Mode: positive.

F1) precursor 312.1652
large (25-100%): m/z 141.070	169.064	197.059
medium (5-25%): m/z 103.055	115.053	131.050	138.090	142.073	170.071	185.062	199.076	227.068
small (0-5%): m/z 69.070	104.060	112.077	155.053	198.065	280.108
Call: Tentative composition C16H26NO3S+. Eluted at 6.0 min.

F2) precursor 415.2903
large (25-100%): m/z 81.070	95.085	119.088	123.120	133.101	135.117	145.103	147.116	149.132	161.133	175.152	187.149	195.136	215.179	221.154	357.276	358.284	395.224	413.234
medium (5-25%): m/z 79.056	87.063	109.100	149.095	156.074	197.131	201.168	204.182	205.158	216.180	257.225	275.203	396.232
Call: Tentative composition C26H39O4+. May be an in-source fragment. Eluted at 6.0 min.

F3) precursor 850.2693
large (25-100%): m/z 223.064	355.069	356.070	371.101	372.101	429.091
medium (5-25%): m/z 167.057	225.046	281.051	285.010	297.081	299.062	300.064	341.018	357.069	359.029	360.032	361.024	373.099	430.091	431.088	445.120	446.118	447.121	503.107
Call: Reads as siloxane background ion. Eluted at 10.4 min.

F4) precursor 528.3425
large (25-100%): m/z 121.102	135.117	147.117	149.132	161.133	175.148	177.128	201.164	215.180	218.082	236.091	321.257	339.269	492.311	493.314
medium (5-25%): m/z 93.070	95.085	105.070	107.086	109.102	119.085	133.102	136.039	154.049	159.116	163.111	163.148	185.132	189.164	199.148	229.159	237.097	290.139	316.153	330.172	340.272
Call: Tentative composition C28H50NO6S+. This ion alone may not settle the call. Eluted at 6.1 min.

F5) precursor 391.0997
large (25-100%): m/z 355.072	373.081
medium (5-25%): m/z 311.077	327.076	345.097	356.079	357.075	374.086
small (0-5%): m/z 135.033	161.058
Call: Reads as siloxane background ion. Eluted at 3.4 min.

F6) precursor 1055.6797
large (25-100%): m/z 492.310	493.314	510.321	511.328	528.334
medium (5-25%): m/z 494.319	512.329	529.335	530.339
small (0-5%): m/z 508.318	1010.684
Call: The ion is C56H99N2O12S2+. A better scan would help confirm this. Eluted at 5.8 min.
Possible structures for C28H49NO6S [2M+H]+ (probability): 0.23 CC(CCC(=O)NCC(C)(C)S(=O)(=O)O)C1CCC2C3C(O)CC4CC(O)CCC4(C)C3CCC12C | 0.07 CC(CCC(=O)NC(C)(C)CS(=O)(=O)O)C1CCC2C3C(O)CC4CC(O)CCC4(C)C3CCC12C | 0.06 CC(CCC(=O)NC(C)(C)CS(=O)(=O)O)C1CCC2C3CCC4CC(O)CCC4(C)C3CC(O)C12C | 0.05 CC(CCC(=O)NCC(C)(C)S(=O)(=O)O)C1CCC2C3CCC4CC(O)CCC4(C)C3CC(O)C12C (in silico) | 0.59 none of these

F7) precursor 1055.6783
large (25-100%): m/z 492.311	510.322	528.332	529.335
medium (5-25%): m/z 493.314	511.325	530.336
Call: Tentative composition C56H99N2O12S2+. A better scan would help confirm this. Eluted at 6.2 min.

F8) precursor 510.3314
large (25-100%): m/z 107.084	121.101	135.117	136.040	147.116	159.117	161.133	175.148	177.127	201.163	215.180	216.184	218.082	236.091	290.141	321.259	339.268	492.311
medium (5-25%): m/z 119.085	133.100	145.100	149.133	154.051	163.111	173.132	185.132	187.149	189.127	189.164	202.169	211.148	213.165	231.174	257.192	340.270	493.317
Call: Tentative composition C28H48NO5S+. Likely class: Steroids and steroid derivatives. Eluted at 6.1 min.

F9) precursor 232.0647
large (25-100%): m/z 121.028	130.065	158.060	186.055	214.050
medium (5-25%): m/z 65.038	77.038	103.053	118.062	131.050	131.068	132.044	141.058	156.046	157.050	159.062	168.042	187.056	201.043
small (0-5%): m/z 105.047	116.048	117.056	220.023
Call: Ion C12H10NO4+, likely [M+H]+ of C12H9NO4; structure open. Eluted at 3.8 min.

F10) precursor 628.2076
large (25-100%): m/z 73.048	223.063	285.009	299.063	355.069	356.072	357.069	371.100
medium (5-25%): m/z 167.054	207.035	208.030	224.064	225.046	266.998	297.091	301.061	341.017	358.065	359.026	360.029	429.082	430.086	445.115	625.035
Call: Reads as siloxane background ion. Eluted at 9.0 min.

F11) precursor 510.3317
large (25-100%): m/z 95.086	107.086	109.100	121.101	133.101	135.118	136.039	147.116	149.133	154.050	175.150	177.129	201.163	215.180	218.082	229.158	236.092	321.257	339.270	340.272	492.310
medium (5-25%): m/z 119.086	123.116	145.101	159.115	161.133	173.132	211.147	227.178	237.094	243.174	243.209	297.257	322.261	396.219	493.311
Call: Tentative composition C28H48NO5S+. Likely class: Steroids and steroid derivatives. Eluted at 5.8 min.

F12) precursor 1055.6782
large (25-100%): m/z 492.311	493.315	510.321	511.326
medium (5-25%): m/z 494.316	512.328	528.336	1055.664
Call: The ion is C56H99N2O12S2+. A better scan would help confirm this. Eluted at 6.1 min.
Possible structures for C28H49NO6S [2M+H]+ (probability): 0.21 CC(CCC(=O)NCC(C)(C)S(=O)(=O)O)C1CCC2C3C(O)CC4CC(O)CCC4(C)C3CCC12C | 0.06 CC(CCC(=O)NC(C)(C)CS(=O)(=O)O)C1CCC2C3C(O)CC4CC(O)CCC4(C)C3CCC12C | 0.05 CC(CCC(=O)NC(C)(C)CS(=O)(=O)O)C1CCC2C3CCC4CC(O)CCC4(C)C3CC(O)C12C | 0.04 CC(CCC(=O)NCC(C)(C)S(=O)(=O)O)C1CCC2C3CCC4CC(O)CCC4(C)C3CC(O)C12C (in silico) | 0.64 none of these

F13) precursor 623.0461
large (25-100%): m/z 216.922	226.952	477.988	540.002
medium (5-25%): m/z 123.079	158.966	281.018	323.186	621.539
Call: Reads as inorganic or metal-containing ion. A better scan would help confirm this. Eluted at 11.8 min.

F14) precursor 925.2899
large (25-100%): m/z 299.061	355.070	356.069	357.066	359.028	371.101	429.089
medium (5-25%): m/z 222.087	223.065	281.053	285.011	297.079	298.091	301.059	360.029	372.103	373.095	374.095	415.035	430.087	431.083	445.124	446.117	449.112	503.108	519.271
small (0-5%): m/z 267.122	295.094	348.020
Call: Reads as siloxane background ion. Eluted at 10.9 min.

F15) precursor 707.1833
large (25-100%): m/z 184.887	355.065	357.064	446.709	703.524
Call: The ion is C30H36NaO18+. This ion alone may not settle the call. Eluted at 9.5 min.

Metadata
Organism or sample type: Homo sapiens
MS platform: maXis
Preparation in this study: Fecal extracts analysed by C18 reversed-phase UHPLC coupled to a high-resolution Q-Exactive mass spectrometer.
Material: feces
Clinical group: ulcerative colitis
Dataset: IBD Severity Part 2 Human Samples
